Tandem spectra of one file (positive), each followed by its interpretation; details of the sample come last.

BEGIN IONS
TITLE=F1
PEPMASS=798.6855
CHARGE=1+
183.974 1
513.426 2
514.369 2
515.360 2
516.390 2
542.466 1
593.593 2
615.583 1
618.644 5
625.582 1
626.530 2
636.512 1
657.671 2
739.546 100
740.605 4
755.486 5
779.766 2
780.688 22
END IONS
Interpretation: Ion formula probably C47H92NO8+. A better scan would help confirm this. Some main peaks are unassigned, so the spectrum may be mixed. RT = 1455 s

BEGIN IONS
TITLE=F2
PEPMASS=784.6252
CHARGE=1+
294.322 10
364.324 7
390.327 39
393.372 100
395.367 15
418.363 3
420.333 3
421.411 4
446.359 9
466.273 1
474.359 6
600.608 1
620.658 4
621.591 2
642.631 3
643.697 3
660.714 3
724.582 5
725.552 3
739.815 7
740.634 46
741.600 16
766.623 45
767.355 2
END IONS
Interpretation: Ion formula probably C45H87NO7P+. RT = 1458 s

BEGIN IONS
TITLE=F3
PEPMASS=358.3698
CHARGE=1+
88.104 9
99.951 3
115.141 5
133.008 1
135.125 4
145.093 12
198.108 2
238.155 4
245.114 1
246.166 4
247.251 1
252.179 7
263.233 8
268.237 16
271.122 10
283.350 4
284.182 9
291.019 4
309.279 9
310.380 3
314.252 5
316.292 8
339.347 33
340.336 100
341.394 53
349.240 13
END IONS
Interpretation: Ion formula probably C22H48NO2+. RT = 1460 s

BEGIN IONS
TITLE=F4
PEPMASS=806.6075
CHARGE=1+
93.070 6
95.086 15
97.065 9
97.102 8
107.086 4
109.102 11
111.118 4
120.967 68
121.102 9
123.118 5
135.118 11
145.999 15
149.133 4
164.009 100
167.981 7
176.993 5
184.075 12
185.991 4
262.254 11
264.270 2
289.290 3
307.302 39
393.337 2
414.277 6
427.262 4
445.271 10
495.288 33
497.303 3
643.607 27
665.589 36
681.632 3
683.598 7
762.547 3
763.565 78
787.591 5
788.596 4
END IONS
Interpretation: Ion formula probably C45H86NNaO7P+. Class: Glycerophospholipids. (p = 0.65). RT = 1460 s.
Peak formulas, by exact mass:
  93.070 = C7H9+
  95.086 = C7H11+
  97.065 = C6H9O+
  97.102 = C7H13+
  107.086 = C8H11+
  109.102 = C8H13+
  121.102 = C9H13+
  123.118 = C9H15+
  135.118 = C10H15+
  145.999 = C2H6NNaO3P+
  164.009 = C2H8NNaO4P+
  176.993 = C3H7NaO5P+
  262.254 = C18H32N+
  307.302 = C21H39O+
  414.277 = C20H42NNaO4P+
  427.262 = C21H41NaO5P+
  445.271 = C21H43NaO6P+
  495.288 = C25H45NaO6P+
  643.607 = C43H79O3+
  683.598 = C43H80NaO4+
  763.565 = C43H81NaO7P+ (loss of C2H5N)
  788.596 = C45H84NNaO6P+ (loss of H2O)

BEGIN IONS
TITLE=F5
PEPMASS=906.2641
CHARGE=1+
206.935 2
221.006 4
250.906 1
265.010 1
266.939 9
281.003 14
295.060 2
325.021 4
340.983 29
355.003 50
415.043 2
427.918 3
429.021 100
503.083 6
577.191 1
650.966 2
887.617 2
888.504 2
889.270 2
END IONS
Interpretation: Likely siloxane background ion. A better scan would help confirm this. (p = 0.93). RT = 1462 s

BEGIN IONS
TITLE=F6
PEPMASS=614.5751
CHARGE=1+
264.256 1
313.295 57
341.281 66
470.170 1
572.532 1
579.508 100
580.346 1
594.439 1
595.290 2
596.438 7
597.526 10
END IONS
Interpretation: Ion formula probably C37H76NO5+. A better scan would help confirm this. Some main peaks are unassigned, so the spectrum may be mixed. RT = 1464 s

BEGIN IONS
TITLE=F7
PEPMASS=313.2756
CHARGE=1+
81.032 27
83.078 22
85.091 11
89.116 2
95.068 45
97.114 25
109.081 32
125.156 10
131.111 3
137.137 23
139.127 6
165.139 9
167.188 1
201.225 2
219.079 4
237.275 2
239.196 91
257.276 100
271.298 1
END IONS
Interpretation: Ion formula C19H37O3+; adduct and structure open. A better scan would help confirm this. Some main peaks are unassigned, so the spectrum may be mixed. RT = 1466 s

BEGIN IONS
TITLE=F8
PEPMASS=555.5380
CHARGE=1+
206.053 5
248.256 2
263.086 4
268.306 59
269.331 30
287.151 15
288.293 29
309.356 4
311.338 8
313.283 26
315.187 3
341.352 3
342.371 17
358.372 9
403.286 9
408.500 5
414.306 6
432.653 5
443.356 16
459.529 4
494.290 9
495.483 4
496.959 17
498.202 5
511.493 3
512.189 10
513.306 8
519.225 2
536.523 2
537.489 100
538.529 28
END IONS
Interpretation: Ion formula probably C35H71O4+. Another ion of the same compound would help confirm this. Some main peaks are unassigned, so the spectrum may be mixed. RT = 1467 s

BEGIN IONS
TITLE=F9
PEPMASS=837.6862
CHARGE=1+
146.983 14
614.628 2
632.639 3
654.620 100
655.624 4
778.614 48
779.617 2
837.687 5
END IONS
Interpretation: Probably SM 42:1;O2, C47H95N2O6P, as [M+Na]+. (p = 0.83). RT = 1467 s.
Peak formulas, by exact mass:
  146.983 = C2H5NaO4P+
  778.614 = C44H86NNaO6P+ (loss of C3H9N)
  837.687 = precursor

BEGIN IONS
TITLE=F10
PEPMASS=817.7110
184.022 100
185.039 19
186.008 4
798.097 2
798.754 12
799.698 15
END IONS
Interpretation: Ion formula probably C47H96N2O6P+. The selected precursor is its M+2 isotope peak. RT = 1468 s

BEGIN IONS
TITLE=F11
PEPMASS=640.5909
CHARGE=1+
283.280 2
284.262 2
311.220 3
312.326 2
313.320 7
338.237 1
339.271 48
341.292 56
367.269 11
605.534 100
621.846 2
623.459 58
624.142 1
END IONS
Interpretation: Ion formula probably C39H78NO5+. A better scan would help confirm this. RT = 1468 s

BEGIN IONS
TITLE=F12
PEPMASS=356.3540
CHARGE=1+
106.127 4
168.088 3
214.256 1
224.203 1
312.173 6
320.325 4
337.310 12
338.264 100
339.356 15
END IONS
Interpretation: Ion formula C22H46NO2+; adduct and structure open. Some main peaks are unassigned, so the spectrum may be mixed. RT = 1470 s

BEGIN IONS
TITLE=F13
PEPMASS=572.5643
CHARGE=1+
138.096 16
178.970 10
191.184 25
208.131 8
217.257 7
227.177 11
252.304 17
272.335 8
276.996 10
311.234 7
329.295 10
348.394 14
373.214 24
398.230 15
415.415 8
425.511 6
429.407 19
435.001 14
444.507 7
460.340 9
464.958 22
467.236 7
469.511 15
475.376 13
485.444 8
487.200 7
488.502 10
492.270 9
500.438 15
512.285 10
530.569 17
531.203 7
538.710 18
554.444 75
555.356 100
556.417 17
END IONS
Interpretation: Ion formula probably C35H74NO4+. A better scan would help confirm this. RT = 1472 s

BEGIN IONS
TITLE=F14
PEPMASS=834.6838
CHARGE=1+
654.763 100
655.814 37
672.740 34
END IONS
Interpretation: Ion formula C48H93NNaO8+; adduct and structure open. Another ion of the same compound would help confirm this. RT = 1476 s

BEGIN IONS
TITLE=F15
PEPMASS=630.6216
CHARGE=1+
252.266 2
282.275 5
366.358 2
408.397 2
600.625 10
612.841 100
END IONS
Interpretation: Ion formula C42H80NO2+; adduct and structure open. A better scan would help confirm this. Some main peaks are unassigned, so the spectrum may be mixed. RT = 1478 s

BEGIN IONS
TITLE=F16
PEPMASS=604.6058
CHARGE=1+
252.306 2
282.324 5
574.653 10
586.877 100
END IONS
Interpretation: Ion formula C40H78NO2+; adduct and structure open. A better scan would help confirm this. Some main peaks are unassigned, so the spectrum may be mixed. RT = 1482 s

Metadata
Species: Homo sapiens
MS platform: LTQ Orbitrap Velos
Time: 48 h
Material: cells
Strain: HEK293T
Treatment: viral protein NSP9 plasmid
Project: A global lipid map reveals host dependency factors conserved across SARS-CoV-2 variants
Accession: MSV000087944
